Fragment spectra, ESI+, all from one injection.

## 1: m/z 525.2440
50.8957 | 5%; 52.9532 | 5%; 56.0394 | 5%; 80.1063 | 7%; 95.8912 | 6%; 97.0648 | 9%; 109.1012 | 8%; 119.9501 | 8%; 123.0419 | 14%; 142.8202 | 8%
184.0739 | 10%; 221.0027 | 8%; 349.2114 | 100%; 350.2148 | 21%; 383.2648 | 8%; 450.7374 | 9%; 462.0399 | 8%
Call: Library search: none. Formula: undetermined. Neutral losses: C6H8O6 to 349.2114. Low-mass fragments fit 109.1012 C8H13+, 97.0648 C6H9O+. Eluted at 5.5 min.

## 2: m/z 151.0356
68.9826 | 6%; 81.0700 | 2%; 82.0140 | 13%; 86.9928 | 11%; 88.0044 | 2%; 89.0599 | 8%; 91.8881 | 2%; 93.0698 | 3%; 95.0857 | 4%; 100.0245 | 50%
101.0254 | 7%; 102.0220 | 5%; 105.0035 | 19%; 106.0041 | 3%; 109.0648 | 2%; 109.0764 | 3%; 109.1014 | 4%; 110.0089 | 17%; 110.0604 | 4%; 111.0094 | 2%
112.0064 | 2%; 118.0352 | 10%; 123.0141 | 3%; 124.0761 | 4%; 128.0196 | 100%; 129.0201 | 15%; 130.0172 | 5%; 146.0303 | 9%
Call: Likely magnesium adduct ion: MgC5H7N2O2+. Confidence 0.79. Eluted at 5.5 min.

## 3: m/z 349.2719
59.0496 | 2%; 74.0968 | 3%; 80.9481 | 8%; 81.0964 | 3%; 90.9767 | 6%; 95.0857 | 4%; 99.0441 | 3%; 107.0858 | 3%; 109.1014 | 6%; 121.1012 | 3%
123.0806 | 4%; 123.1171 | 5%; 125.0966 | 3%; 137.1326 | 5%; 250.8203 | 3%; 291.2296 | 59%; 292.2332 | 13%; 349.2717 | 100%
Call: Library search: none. Formula candidates: C20H38NaO3+ 0.12. Low-mass fragments fit 137.1326 C10H17+, 123.1171 C9H15+, 109.1014 C8H13+, 107.0858 C8H11+, 99.0441 C5H7O2+, 95.0857 C7H11+. Eluted at 5.5 min.

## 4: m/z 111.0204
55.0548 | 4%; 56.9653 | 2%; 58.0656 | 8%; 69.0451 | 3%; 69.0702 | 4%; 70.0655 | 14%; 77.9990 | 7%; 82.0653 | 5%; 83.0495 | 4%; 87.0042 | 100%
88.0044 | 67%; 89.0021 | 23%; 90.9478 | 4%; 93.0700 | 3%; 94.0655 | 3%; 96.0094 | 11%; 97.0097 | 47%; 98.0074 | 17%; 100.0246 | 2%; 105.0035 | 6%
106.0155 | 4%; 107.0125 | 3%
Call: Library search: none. Formula: undetermined. Eluted at 5.5 min.

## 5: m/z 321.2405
57.0704 | 10% "C4H9+"; 69.0703 | 14% "C5H9+"; 71.0859 | 5% "C5H11+"; 80.9480 | 7%; 81.0701 | 16% "C6H9+"; 83.0858 | 10% "C6H11+"; 91.8899 | 7%; 95.0857 | 16% "C7H11+"; 97.0810 | 5%; 99.0806 | 7% "C6H11O+"
109.1014 | 26% "C8H13+"; 111.0807 | 8% "C7H11O+"; 112.8952 | 6%; 121.1016 | 12%; 123.0809 | 28%; 123.1172 | 24% "C9H15+"; 125.0964 | 5% "C8H13O+"; 127.1123 | 6% "C8H15O+"; 128.9538 | 7%; 133.1013 | 7% "C10H13+"
142.1506 | 6%; 159.1175 | 5% "C12H15+"; 179.1332 | 5%; 179.1424 | 5% "C12H19O+"; 237.1607 | 6%; 249.2466 | 6%; 315.8116 | 6%; 321.2404 | 100% "C18H34NaO3+ precursor"
Call: Ion formula probably C18H34NaO3+. Possibly formed in the source. Confidence 0.65. Eluted at 5.5 min.

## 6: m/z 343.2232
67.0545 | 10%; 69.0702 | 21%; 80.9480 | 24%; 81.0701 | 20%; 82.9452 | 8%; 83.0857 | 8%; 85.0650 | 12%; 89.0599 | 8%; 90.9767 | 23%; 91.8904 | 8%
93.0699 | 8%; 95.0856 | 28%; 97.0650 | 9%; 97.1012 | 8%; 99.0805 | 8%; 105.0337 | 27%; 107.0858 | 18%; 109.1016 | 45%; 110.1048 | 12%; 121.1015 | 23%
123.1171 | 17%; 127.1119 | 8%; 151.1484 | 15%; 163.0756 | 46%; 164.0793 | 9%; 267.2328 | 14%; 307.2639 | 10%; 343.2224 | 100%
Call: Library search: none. Formula candidates: C17H31N2O5+ 0.22. Low-mass fragments fit 151.1484 C11H19+, 127.1119 C8H15O+, 123.1171 C9H15+, 109.1016 C8H13+, 107.0858 C8H11+, 97.1012 C7H13+, 97.0650 C6H9O+, 95.0856 C7H11+, 93.0699 C7H9+, 89.0599 C4H9O2+, 85.0650 C5H9O+, 83.0857 C6H11+, 81.0701 C6H9+, 69.0702 C5H9+, 67.0545 C5H7+. Commonly read as 89.0599 (polyethylene glycol unit), though other structures fit. Eluted at 5.5 min.

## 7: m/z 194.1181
58.0656 | 9% "C3H8N+"; 73.0287 | 6% "C3H5O2+"; 88.0683 | 5%; 89.0597 | 60%; 91.8875 | 6%; 93.0700 | 11% "C7H9+"; 95.0856 | 8% "C7H11+"; 97.0650 | 6% "C6H9O+"; 107.0859 | 9% "C8H11+"; 110.0605 | 5% "C6H8NO+"
113.9640 | 14%; 121.1015 | 8%; 125.9644 | 11%; 126.9722 | 12%; 130.0172 | 14%; 131.9514 | 8%; 133.0864 | 13%; 135.0444 | 46% "C8H7O2+"; 135.1171 | 100% "C10H15+"; 136.1209 | 8%
137.0964 | 11% "C9H13O+"; 149.0602 | 16% "C9H9O2+"; 149.9617 | 17%; 151.0965 | 5%; 152.1433 | 9%; 153.0915 | 6% "C9H13O2+"; 172.9778 | 10%; 194.1181 | 92% "C11H16NO2+ precursor"
Call: Ion formula probably C11H16NO2+. Confidence 0.80. Eluted at 5.6 min.

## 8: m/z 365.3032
69.0702 | 8% "C5H9+"; 75.0370 | 4%; 80.9481 | 10%; 81.0701 | 7% "C6H9+"; 82.9451 | 6%; 83.0857 | 5% "C6H11+"; 85.0650 | 4% "C5H9O+"; 90.9768 | 9%; 95.0857 | 10% "C7H11+"; 97.1013 | 5% "C7H13+"
109.1014 | 19% "C8H13+"; 111.0441 | 5%; 111.0806 | 6% "C7H11O+"; 121.1016 | 8%; 123.0421 | 5% "C5H8NaO2+"; 123.0807 | 5%; 123.1170 | 16% "C9H15+"; 137.0966 | 12% "C9H13O+"; 147.1171 | 8% "C11H15+"; 151.1120 | 5% "C10H15O+"
158.0547 | 4%; 201.2173 | 5%; 223.9093 | 5%; 249.1825 | 8% "C14H26NaO2+"; 263.1981 | 8% "C15H28NaO2+"; 297.0660 | 5%; 347.2587 | 7%; 365.3026 | 100% "C21H42NaO3+ precursor"
Call: Ion formula probably C21H42NaO3+. A better scan would help confirm this. Confidence 0.74. Eluted at 5.6 min.

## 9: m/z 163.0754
51.9538 | 3%; 52.9801 | 3%; 55.0548 | 3%; 57.0704 | 5%; 68.0111 | 3%; 91.8902 | 4%; 100.0246 | 6%; 105.0337 | 100% "C7H5O+"; 106.0370 | 8%; 107.0857 | 5% "C8H11+"
120.9638 | 4%; 141.8219 | 4%; 150.0325 | 4%; 163.0755 | 24% "C10H11O2+ precursor"
Call: C10H11O2+; most likely C10H10O2 as [M+H]+. No structure assigned. A better scan would help confirm this. Confidence 0.84. Eluted at 5.6 min.
Chance of each structure for C10H10O2 [M+H]+: 1-(7-methoxycyclohepta-1,3,4,6-tetraen-1-yl)ethanone, COC1=CC=C=CC=C1C(C)=O: 0.25; Allyl benzoate, C=CCOC(=O)c1ccccc1: 0.14; 1-hexa-1,3,5-triynoxybutan-2-ol, C#CC#CC#COCC(O)CC: 0.12; not listed: 0.49

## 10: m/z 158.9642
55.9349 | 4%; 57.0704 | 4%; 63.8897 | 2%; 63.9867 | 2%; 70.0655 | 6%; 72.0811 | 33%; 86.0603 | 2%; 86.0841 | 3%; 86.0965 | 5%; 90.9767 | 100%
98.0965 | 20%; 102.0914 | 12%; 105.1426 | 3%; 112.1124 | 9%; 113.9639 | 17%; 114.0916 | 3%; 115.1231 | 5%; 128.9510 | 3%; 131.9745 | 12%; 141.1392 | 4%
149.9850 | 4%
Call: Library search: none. Formula: undetermined. Eluted at 5.6 min.

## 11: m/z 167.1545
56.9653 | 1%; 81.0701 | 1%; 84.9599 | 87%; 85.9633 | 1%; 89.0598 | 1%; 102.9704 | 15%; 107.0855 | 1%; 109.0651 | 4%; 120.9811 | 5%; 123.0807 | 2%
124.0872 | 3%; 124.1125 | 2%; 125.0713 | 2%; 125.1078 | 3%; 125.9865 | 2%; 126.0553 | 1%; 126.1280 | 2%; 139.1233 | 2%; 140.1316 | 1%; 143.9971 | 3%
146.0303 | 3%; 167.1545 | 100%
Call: Ion formula probably C10H19N2+. This spectrum alone may not be enough to confirm it. Much of the strong signal is not assigned to this ion. Eluted at 5.6 min.

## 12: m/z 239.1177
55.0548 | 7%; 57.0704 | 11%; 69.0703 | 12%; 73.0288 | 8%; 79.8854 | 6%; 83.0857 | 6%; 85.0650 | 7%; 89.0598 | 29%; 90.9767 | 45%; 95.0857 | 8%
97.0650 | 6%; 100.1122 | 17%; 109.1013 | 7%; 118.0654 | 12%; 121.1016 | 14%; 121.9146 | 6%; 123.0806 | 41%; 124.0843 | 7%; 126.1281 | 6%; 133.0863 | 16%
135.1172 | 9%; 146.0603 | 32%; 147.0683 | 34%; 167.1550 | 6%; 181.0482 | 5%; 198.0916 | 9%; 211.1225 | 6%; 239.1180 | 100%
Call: Ion formula probably C15H15N2O+. This spectrum alone may not be enough to confirm it. Eluted at 5.6 min.

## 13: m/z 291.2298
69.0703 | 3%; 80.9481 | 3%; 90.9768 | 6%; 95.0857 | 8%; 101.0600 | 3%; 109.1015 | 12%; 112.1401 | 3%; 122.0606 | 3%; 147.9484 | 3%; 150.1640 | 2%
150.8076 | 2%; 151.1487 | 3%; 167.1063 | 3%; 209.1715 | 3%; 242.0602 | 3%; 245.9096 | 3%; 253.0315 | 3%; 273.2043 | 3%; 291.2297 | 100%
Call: Composition C17H32NaO2+; not identified further. Another ion of the same compound would help confirm this. Eluted at 5.6 min.

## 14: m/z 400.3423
57.0705 | 18% "C4H9+"; 69.0704 | 23% "C5H9+"; 81.0700 | 13% "C6H9+"; 83.0857 | 12% "C6H11+"; 90.9768 | 8%; 91.8906 | 11%; 95.0857 | 18% "C7H11+"; 97.0648 | 13% "C6H9O+"; 101.0600 | 11% "C5H9O2+"; 107.0858 | 10% "C8H11+"
109.0651 | 9% "C7H9O+"; 109.1015 | 26% "C8H13+"; 111.0443 | 9% "C6H7O2+"; 121.1017 | 10%; 123.0808 | 25%; 123.1172 | 28% "C9H15+"; 125.0964 | 9% "C8H13O+"; 128.9538 | 13%; 135.1173 | 13% "C10H15+"; 137.0601 | 100% "C8H9O2+"
137.1331 | 13% "C10H17+"; 151.0765 | 8% "C9H11O2+"; 151.1485 | 8% "C11H19+"; 163.0757 | 11% "C10H11O2+"; 175.1484 | 9% "C13H19+"; 177.0914 | 16% "C11H13O2+"; 191.1076 | 9% "C12H15O2+"; 315.1903 | 8%
Call: C23H46NO4+; most likely C23H42O4 as [M+NH4]+. No structure assigned. A better scan would help confirm this. Confidence 0.88. Eluted at 5.7 min.

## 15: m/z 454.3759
57.0705 | 26% "C4H9+"; 59.0873 | 6%; 69.0703 | 18% "C5H9+"; 71.0859 | 18% "C5H11+"; 81.0702 | 7% "C6H9+"; 83.0858 | 13% "C6H11+"; 85.1015 | 21% "C6H13+"; 89.0598 | 100% "C4H9O2+"; 90.9767 | 9%; 95.0253 | 6%
95.0858 | 17% "C7H11+"; 97.0652 | 8% "C6H9O+"; 107.0857 | 7% "C8H11+"; 109.1015 | 37% "C8H13+"; 119.0859 | 7% "C9H11+"; 121.1016 | 10%; 121.9714 | 6%; 123.0808 | 13%; 123.1174 | 15% "C9H15+"; 125.0967 | 9% "C8H13O+"
133.0862 | 40% "C6H13O3+"; 149.1332 | 9% "C11H17+"; 243.2323 | 7% "C15H31O2+"; 339.4021 | 7%; 367.9933 | 8%; 437.3470 | 9% "C23H49O7+"
Call: Tentatively CCCCCCCCCCCOCCOCCOCCOCCOCCOCCO or a related isomer (C23H48O7, [M+NH4]+). Confidence 0.50. Eluted at 5.7 min.
Chance of each structure for C23H48O7 [M+NH4]+: CCCCCCCCCCCOCCOCCOCCOCCOCCOCCO: 0.18; not listed: 0.82

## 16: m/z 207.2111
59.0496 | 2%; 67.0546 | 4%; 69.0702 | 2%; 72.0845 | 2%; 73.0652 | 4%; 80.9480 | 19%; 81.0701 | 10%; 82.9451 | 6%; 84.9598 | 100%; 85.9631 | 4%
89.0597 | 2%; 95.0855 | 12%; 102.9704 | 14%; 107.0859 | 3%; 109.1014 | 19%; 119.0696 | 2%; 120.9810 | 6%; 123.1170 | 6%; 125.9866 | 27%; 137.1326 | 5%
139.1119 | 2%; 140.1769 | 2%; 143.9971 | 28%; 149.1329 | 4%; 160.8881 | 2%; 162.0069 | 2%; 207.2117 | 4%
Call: Ion formula probably C15H27+. This spectrum alone may not be enough to confirm it. Much of the strong signal is not assigned to this ion. Eluted at 5.7 min.

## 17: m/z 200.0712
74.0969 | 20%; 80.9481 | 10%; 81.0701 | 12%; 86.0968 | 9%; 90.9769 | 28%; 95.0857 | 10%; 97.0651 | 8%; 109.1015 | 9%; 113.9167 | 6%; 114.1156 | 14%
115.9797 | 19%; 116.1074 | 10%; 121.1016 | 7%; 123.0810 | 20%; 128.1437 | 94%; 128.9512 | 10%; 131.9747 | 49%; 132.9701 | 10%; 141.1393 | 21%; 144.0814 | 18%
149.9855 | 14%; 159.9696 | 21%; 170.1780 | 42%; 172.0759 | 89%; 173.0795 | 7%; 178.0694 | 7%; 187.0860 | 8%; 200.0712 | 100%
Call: Ion formula probably C12H10NO2+. This spectrum alone may not be enough to confirm it. Much of the strong signal is not assigned to this ion. Eluted at 5.7 min.

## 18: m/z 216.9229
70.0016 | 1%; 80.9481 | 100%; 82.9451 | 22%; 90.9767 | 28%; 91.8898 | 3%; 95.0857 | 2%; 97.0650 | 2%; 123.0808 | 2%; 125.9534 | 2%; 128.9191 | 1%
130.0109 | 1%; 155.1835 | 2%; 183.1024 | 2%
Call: Likely salt cluster ion: C2O2ClF3Na3+. Confidence 0.97. Eluted at 5.7 min.

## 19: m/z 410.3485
57.0704 | 29% "C4H9+"; 69.0703 | 14% "C5H9+"; 71.0859 | 17% "C5H11+"; 73.0652 | 7% "C4H9O+"; 80.9480 | 18%; 83.0856 | 14% "C6H11+"; 85.1013 | 24% "C6H13+"; 89.0598 | 100%; 90.9767 | 12%; 91.8887 | 7%
95.0857 | 15% "C7H11+"; 97.0649 | 7% "C6H9O+"; 109.1014 | 15% "C8H13+"; 121.1014 | 11%; 123.0806 | 18%; 123.1171 | 12% "C9H15+"; 133.0862 | 54%; 135.1169 | 7% "C10H15+"; 137.0966 | 10% "C9H13O+"; 175.1476 | 7% "C13H19+"
177.1125 | 10%; 216.9229 | 6%; 239.1489 | 13% "C10H23O6+"; 253.1507 | 6%; 255.8147 | 6%; 349.2724 | 7%; 377.3055 | 8%; 393.3214 | 16% "C21H45O6+"
Call: Tentatively 2-[2-[2-[2-(2-undecoxyethoxy)ethoxy]ethoxy]ethoxy]ethanol, CCCCCCCCCCCOCCOCCOCCOCCOCCO or a related isomer (C21H44O6, [M+NH4]+). Class: Organooxygen compounds. Confidence 0.61. Eluted at 5.7 min.
Chance of each structure for C21H44O6 [M+NH4]+: 2-[2-[2-[2-(2-undecoxyethoxy)ethoxy]ethoxy]ethoxy]ethanol, CCCCCCCCCCCOCCOCCOCCOCCOCCO: 0.61; not listed: 0.39

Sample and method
Sample origin: Mus musculus
Mass spectrometer: Q Exactive
Study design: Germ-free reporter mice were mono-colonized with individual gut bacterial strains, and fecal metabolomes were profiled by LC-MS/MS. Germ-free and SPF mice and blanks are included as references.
Sample: material: feces; treatment: mono-colonized with Collinsella aerofaciens
Title: Mono-Colonized GF Reporter Mice
